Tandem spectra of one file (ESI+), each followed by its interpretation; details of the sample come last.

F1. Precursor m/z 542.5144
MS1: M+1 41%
{"mz": [55.0551, 60.0452, 67.0550, 69.0706, 70.0659, 81.0706, 83.0862, 95.0862, 252.2685, 270.2792], "relInt": [697, 880, 727, 785, 590, 999, 632, 875, 714, 598], "ann": ["C4H7+", "C2H6NO+", "C5H7+", "C5H9+", "C4H8N+", "C6H9+", "C6H11+", "C7H11+", "", ""]}
Ion C33H68NO4+, likely [M+H]+ of C33H67NO4; structure open. Confidence 0.95. Retention time: 972 s. CE 55.

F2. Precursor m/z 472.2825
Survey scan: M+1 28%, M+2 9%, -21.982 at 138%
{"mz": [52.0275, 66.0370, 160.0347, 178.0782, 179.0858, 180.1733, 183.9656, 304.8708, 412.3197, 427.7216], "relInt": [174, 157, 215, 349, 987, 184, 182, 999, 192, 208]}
Ion formula C29H39NNaO3+; adduct and structure open. Another ion of the same compound would help confirm this. Much of the strong signal is not assigned to this ion. Retention time: 954 s. CE 55.

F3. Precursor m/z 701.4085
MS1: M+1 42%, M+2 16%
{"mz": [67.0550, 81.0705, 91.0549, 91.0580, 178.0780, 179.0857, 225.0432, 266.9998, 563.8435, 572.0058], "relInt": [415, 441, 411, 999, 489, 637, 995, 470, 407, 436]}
Best ion formula, uncertain: C42H63KO4P+. Another ion of the same compound would help confirm this. Retention time: 972 s. CE 55.

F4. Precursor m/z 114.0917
{"mz": [55.0551, 69.0706, 70.0660, 72.0816, 72.9379, 73.0768, 79.0549, 90.9483, 96.0814, 114.0918], "relInt": [77, 135, 62, 157, 324, 65, 185, 208, 142, 999], "ann": ["C4H7+ (C2H5NO lost)", "C5H9+ (CH3NO lost)", "C4H8N+ (C2H4O lost)", "C4H10N+ (C2H2O lost)", "", "", "C6H7+ (H2O + NH3 lost)", "", "C6H10N+ (H2O lost)", "C6H12NO+ (precursor)"]}
Ion formula C6H12NO+; adduct and structure open. Confidence 1.00. The spectrum may be mixed. Retention time: 972 s. CE 55.

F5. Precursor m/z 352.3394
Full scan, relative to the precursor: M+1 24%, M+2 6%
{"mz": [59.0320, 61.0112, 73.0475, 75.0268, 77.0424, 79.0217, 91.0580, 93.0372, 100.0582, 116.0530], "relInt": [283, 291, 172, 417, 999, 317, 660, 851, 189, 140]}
No formula scored well. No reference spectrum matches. Retention time: 967 s. CE 55.

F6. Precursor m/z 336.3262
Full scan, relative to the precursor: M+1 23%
{"mz": [55.0551, 57.0707, 67.0551, 69.0707, 81.0706, 83.0863, 95.0862, 97.1019, 109.0765, 109.1017], "relInt": [735, 296, 621, 999, 851, 559, 870, 393, 253, 400], "ann": ["C4H7+", "C4H9+", "C5H7+", "C5H9+", "C6H9+", "C6H11+", "C7H11+", "C7H13+", "", "C8H13+"]}
A weak lead: FA 22:2 amide, C22H41NO, [M+H]+. Confidence 0.89. Retention time: 972 s. CE 55.

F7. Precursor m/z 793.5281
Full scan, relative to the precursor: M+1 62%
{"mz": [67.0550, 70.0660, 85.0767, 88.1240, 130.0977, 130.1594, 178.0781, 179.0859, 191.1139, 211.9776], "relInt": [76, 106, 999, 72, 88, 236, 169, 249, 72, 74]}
Small ions: 130.1594 C8H20N+, 130.0977 C5H12N3O+, 85.0767 C4H9N2+, 70.0660 C4H8N+, 67.0550 C5H7+. No formula scored well. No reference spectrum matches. Retention time: 968 s. CE 55.

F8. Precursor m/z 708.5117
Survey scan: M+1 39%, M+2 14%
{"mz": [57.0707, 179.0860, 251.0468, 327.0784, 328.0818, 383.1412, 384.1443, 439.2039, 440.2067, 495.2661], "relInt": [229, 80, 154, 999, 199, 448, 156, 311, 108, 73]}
Best ion formula, uncertain: C44H71NO4P+. Retention time: 955 s. CE 55.

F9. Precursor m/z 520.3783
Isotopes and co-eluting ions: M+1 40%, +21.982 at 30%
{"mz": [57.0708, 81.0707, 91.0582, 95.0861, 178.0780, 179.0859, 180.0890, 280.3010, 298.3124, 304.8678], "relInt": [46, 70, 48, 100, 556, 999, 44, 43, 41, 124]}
Tentative formulas, best first: C34H50NO3+ 0.73. Under C34H50NO3+: main product ions: 298.3124 C19H40NO+, 280.3010 C19H38N+, 179.0859 C14H11+, 95.0861 C7H11+, 81.0707 C6H9+, 57.0708 C4H9+. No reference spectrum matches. Retention time: 957 s. CE 55.

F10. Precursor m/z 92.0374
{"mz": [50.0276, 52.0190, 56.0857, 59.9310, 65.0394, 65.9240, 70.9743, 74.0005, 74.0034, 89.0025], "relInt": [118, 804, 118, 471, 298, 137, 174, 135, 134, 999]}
Mass differences fit C2H2O to 50.0276. No formula scored well. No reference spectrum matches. Retention time: 960 s. CE 55.

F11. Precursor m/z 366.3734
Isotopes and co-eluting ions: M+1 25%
{"mz": [55.0551, 57.0708, 67.0550, 69.0707, 71.0863, 81.0706, 83.0863, 93.0705, 95.0862, 97.1018], "relInt": [583, 696, 300, 999, 382, 492, 770, 364, 428, 319], "ann": ["C4H7+", "C4H9+", "C5H7+", "C5H9+", "C5H11+", "C6H9+", "C6H11+", "C7H9+", "C7H11+", "C7H13+"]}
Ion C24H48NO+, likely [M+H]+ of C24H47NO; structure open. Class: Fatty Acyls. Confidence 0.87. Retention time: 955 s. CE 55.

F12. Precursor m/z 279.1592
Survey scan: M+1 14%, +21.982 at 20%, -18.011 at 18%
{"mz": [57.0707, 67.0550, 81.0705, 89.8690, 95.0861, 96.9494, 115.0702, 121.0288, 125.0011, 149.0236], "relInt": [63, 71, 101, 36, 82, 36, 34, 77, 42, 999], "ann": ["C4H9+", "C5H7+", "C6H9+", "", "C7H11+", "", "", "C7H5O2+", "", "C8H5O3+"]}
Ion C16H23O4+, likely [M+H]+ of C16H22O4; structure open. Class: Benzene and substituted derivatives. Confidence 0.96. Retention time: 954 s. CE 55.
Candidates for C16H22O4 [M+H]+, with the chance of each: Dibutyl phthalate, CCCCOC(=O)c1ccccc1C(=O)OCCCC 0.30; Diisobutyl phthalate, CC(C)COC(=O)c1ccccc1C(=O)OCC(C)C 0.08; none of these 0.62

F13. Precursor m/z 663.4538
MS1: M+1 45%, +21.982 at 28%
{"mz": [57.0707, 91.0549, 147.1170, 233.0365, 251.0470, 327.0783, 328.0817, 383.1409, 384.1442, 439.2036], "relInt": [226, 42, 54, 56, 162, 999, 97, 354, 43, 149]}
Ion C42H64O4P+, likely [M+H]+ of C42H63O4P; structure open. Retention time: 958 s. CE 55.

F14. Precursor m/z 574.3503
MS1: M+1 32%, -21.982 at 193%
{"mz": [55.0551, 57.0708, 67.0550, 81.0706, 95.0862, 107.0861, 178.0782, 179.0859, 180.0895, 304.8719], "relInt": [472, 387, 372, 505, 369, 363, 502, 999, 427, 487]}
Small ions: 107.0861 C8H11+, 95.0862 C7H11+, 81.0706 C6H9+, 67.0550 C5H7+. No formula scored well. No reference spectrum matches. Retention time: 971 s. CE 55.

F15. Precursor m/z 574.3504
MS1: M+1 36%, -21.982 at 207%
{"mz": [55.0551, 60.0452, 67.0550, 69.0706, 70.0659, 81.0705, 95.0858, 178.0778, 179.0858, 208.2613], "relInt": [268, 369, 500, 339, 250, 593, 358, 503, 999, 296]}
Small ions: 95.0858 C7H11+, 81.0705 C6H9+, 70.0659 C4H8N+, 69.0706 C5H9+, 67.0550 C5H7+. No formula scored well. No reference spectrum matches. Retention time: 960 s. CE 55.

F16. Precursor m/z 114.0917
{"mz": [55.0551, 69.0706, 70.0659, 72.0815, 72.9379, 73.0768, 79.0549, 90.9483, 96.0813, 114.0917], "relInt": [73, 134, 78, 236, 257, 69, 165, 145, 156, 999], "ann": ["C4H7+ (C2H5NO lost)", "C5H9+ (CH3NO lost)", "C4H8N+ (C2H4O lost)", "C4H10N+ (C2H2O lost)", "", "", "C6H7+ (H2O + NH3 lost)", "", "C6H10N+ (H2O lost)", "C6H12NO+ (precursor)"]}
Ion C6H12NO+, likely [M+H]+ of C6H11NO; structure open. Confidence 0.72. The spectrum may be mixed. Retention time: 960 s. CE 55.
Candidates for C6H11NO [M+H]+, with the chance of each: Caprolactam, OC1=NCCCCC1 0.18; 3-iminohexan-2-one, CCCC(=N)C(C)=O 0.06; none of these 0.76

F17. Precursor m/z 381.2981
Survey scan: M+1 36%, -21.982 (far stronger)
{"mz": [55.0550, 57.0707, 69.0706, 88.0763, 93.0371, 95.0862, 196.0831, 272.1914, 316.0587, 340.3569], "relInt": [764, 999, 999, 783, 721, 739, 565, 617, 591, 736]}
Ion formula C21H42NaO4+; adduct and structure open. Another ion of the same compound would help confirm this. Much of the strong signal is not assigned to this ion. Retention time: 957 s. CE 55.

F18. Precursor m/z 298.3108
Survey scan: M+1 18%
{"mz": [55.0552, 57.0708, 67.0551, 69.0707, 70.0660, 81.0707, 95.0863, 267.9999, 280.3002, 298.3112], "relInt": [718, 923, 674, 999, 571, 772, 965, 608, 843, 631], "ann": ["C4H7+", "C4H9+", "C5H7+", "C5H9+", "C4H8N+", "C6H9+", "C7H11+", "", "", "C19H40NO+ (precursor)"]}
Ion C19H40NO+, likely [M+H]+ of C19H39NO; structure open. Confidence 0.88. Retention time: 956 s. CE 55.

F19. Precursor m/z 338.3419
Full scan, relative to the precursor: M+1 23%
{"mz": [55.0551, 57.0707, 67.0551, 69.0707, 71.0863, 81.0705, 83.0862, 95.0861, 97.1018, 107.0860], "relInt": [621, 625, 305, 999, 333, 287, 621, 303, 409, 273], "ann": ["C4H7+", "C4H9+", "C5H7+", "C5H9+", "C5H11+", "C6H9+", "C6H11+", "C7H11+", "C7H13+", "C8H11+"]}
A weak lead: FA 22:1 amide, C22H43NO, [M+H]+. Confidence 0.55. Retention time: 956 s. CE 55.

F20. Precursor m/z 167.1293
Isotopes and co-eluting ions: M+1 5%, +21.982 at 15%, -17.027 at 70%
{"mz": [56.0504, 83.0610, 109.0767, 116.9723, 117.9599, 118.9677, 124.0873, 125.0825, 150.1026, 167.1295], "relInt": [349, 294, 661, 310, 703, 999, 617, 835, 459, 679], "ann": ["C3H6N+", "C4H7N2+ (C4H8N2 lost)", "C6H9N2+ (C2H6N2 lost)", "", "", "", "C6H10N3+ (C2H5N lost)", "C5H9N4+ (C3H6 lost)", "C8H12N3+ (NH3 lost)", "C8H15N4+ (precursor)"]}
Best ion formula, uncertain: C8H15N4+. Confidence 0.81. Retention time: 958 s. CE 55.

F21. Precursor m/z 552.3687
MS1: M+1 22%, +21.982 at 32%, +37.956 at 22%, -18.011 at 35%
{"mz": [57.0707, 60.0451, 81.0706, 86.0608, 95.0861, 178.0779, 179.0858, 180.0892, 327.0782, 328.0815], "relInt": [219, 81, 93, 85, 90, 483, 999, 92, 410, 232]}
Small ions: 95.0861 C7H11+, 86.0608 C4H8NO+, 81.0706 C6H9+, 60.0451 C2H6NO+, 57.0707 C4H9+. No formula scored well. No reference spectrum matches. Retention time: 958 s. CE 55.

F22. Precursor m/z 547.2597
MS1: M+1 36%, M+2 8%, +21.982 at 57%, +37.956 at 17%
{"mz": [69.0707, 86.0971, 95.0863, 112.0761, 129.1024, 178.0779, 179.0858, 180.0890, 193.0133], "relInt": [56, 109, 10, 27, 11, 389, 999, 75, 23], "ann": ["C5H9+", "C5H12N+", "", "", "", "C14H10+•", "C14H11+", "", ""]}
Best ion formula, uncertain: C35H35N2O4+. Confidence 0.87. Retention time: 972 s. CE 55.

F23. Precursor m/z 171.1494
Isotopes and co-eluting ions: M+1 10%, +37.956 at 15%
{"mz": [55.0551, 70.0658, 72.0452, 72.0814, 83.0863, 89.0716, 92.0501, 93.0579, 113.1077, 171.1494], "relInt": [311, 67, 999, 103, 206, 483, 152, 273, 78, 207], "ann": ["C4H7+", "C4H8N+", "C3H6NO+ (C6H13N lost)", "C4H10N+ (C5H9NO lost)", "C6H11+ (C3H8N2O lost)", "C3H9N2O+ (C6H10 lost)", "C6H6N+ (C3H13NO lost)", "C6H7N+•", "C6H13N2+ (C3H6O lost)", "C9H19N2O+ (precursor)"]}
Ion C9H19N2O+, likely [M+H]+ of C9H18N2O; structure open. Confidence 0.86. Retention time: 973 s. CE 55.
Candidates for C9H18N2O [M+H]+, with the chance of each: 3-Cyclohexyl-1,1-dimethylurea, CN(C)C(=O)NC1CCCCC1 0.17; none of these 0.83

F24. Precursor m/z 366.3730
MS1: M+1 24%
{"mz": [55.0551, 57.0707, 67.0550, 69.0706, 71.0863, 81.0705, 83.0862, 93.0705, 95.0862, 97.1018], "relInt": [608, 645, 321, 999, 375, 414, 647, 248, 364, 302], "ann": ["C4H7+", "C4H9+", "C5H7+", "C5H9+", "C5H11+", "C6H9+", "C6H11+", "C7H9+", "C7H11+", "C7H13+"]}
Ion C24H48NO+, likely [M+H]+ of C24H47NO; structure open. Confidence 0.87. Retention time: 966 s. CE 55.

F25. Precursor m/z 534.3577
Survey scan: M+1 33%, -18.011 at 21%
{"mz": [55.0551, 67.0551, 69.0707, 81.0706, 84.9120, 95.0862, 178.0781, 179.0860, 180.0893, 204.0607], "relInt": [36, 40, 32, 55, 43, 44, 558, 999, 203, 59], "ann": ["", "", "", "C6H9+", "", "C7H11+", "C14H10+•", "C14H11+", "", ""]}
Best ion formula, uncertain: C34H48NO4+. Confidence 0.51. Retention time: 955 s. CE 55.

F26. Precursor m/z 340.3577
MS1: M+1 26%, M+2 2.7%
{"mz": [55.0551, 57.0708, 69.0707, 71.0863, 74.0608, 83.0862, 88.0763, 95.0861, 102.0919, 340.3577], "relInt": [195, 806, 291, 321, 280, 182, 965, 163, 546, 999], "ann": ["C4H7+", "C4H9+", "C5H9+", "C5H11+", "C3H8NO+", "C6H11+", "C4H10NO+", "C7H11+", "C5H12NO+", "C22H46NO+ (precursor)"]}
Tentatively Docosanamide, CCCCCCCCCCCCCCCCCCCCCC(N)=O or a related isomer (C22H45NO, [M+H]+). Confidence 0.62. Retention time: 955 s. CE 55.
Candidates for C22H45NO [M+H]+, with the chance of each: Docosanamide, CCCCCCCCCCCCCCCCCCCCCC(N)=O 0.62; none of these 0.38

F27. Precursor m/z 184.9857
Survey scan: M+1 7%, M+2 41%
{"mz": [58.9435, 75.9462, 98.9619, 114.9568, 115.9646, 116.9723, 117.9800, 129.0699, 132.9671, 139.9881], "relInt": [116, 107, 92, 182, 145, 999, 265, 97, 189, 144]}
Reads as inorganic or metal-containing ion. Confidence 0.80. Retention time: 967 s. CE 55.

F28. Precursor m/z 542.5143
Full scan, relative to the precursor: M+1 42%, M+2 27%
{"mz": [55.0551, 60.0452, 67.0550, 69.0707, 70.0659, 81.0706, 83.0862, 95.0861, 252.2687, 270.2791], "relInt": [613, 784, 872, 907, 524, 837, 650, 999, 675, 573], "ann": ["C4H7+", "C2H6NO+", "C5H7+", "C5H9+", "C4H8N+", "C6H9+", "C6H11+", "C7H11+", "", ""]}
Ion C33H68NO4+, likely [M+H]+ of C33H67NO4; structure open. Class: Sphingolipids. Confidence 0.97. Retention time: 961 s. CE 55.

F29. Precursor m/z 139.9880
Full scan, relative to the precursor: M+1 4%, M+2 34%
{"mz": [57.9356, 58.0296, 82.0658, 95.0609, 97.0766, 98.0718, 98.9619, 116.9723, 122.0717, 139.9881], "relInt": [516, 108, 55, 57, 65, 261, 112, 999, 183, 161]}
No formula scored well. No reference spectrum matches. Retention time: 970 s. CE 55.

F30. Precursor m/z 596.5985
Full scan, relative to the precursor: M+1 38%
{"mz": [57.0707, 70.0659, 71.0863, 81.0707, 88.0764, 102.0919, 119.0860, 283.2627, 311.2945, 312.3261], "relInt": [672, 521, 392, 298, 721, 469, 319, 448, 999, 811], "ann": ["C4H9+", "", "C5H11+", "C6H9+", "", "", "C9H11+", "", "", ""]}
Ion formula C38H78NO3+; adduct and structure open. Confidence 0.99. Retention time: 958 s. CE 55.

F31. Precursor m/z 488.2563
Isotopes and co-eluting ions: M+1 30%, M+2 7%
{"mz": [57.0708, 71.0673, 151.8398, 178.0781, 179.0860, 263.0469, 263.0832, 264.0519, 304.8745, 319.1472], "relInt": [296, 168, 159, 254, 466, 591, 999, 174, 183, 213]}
Ion formula C29H39KNO3+; adduct and structure open. Another ion of the same compound would help confirm this. Retention time: 964 s. CE 55.

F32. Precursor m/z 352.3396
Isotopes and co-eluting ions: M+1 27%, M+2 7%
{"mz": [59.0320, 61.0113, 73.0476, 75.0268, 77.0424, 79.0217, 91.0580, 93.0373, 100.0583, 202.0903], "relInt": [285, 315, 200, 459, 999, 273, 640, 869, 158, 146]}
No formula scored well. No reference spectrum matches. Retention time: 956 s. CE 55.

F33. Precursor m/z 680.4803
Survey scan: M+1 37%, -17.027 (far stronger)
{"mz": [57.0707, 91.0548, 119.0859, 178.0776, 179.0860, 251.0470, 327.0784, 328.0824, 383.1407, 439.2041], "relInt": [317, 140, 768, 195, 282, 158, 999, 152, 514, 305], "ann": ["C4H9+", "C7H7+", "C9H11+", "C14H10+•", "C14H11+", "", "", "", "", "C26H32O4P+"]}
Ion C42H67NO4P+, likely [M+NH4]+ of C42H63O4P; structure open. Class: Organic phosphoric acids and derivatives. Confidence 0.79. Retention time: 960 s. CE 55.
Candidates for C42H63O4P [M+NH4]+, with the chance of each: Tris(2,4-di-tert-butylphenyl)phosphate, CC(C)(C)c1ccc(OP(=O)(Oc2ccc(C(C)(C)C)cc2C(C)(C)C)Oc2ccc(C(C)(C)C)cc2C(C)(C)C)c(C(C)(C)C)c1 0.24; tris[2-(2,4,4-trimethylpentan-2-yl)phenyl] phosphate, CC(C)(C)CC(C)(C)c1ccccc1OP(=O)(Oc1ccccc1C(C)(C)CC(C)(C)C)Oc1ccccc1C(C)(C)CC(C)(C)C 0.04; tris[4-(2,4,4-trimethylpentan-2-yl)phenyl] phosphate, CC(C)(C)CC(C)(C)c1ccc(OP(=O)(Oc2ccc(C(C)(C)CC(C)(C)C)cc2)Oc2ccc(C(C)(C)CC(C)(C)C)cc2)cc1 0.03; none of these 0.69

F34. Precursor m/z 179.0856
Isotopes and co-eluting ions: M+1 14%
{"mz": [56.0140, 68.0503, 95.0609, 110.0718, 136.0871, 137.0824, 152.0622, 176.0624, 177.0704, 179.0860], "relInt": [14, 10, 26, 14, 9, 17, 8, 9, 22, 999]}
Ion formula C14H11+; adduct and structure open. A better scan would help confirm this. Retention time: 970 s. CE 55.

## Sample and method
Source: Bacteroides fragilis
Acquired on: Thermo Q-Exactive HF
Study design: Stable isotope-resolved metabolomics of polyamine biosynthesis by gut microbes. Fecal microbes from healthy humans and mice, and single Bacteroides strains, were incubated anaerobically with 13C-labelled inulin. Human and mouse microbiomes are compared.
Sample: method: Fmoc-derivatization-LC-HRMS; time: 24 h; treatment: 13C-labelled inulin tracer; strain: ATCC 25285; material: microbial cells
Title: Investigation of polyamine biosynthesis and metabolism in gut microbiome by stale isotope resolved metabolomics
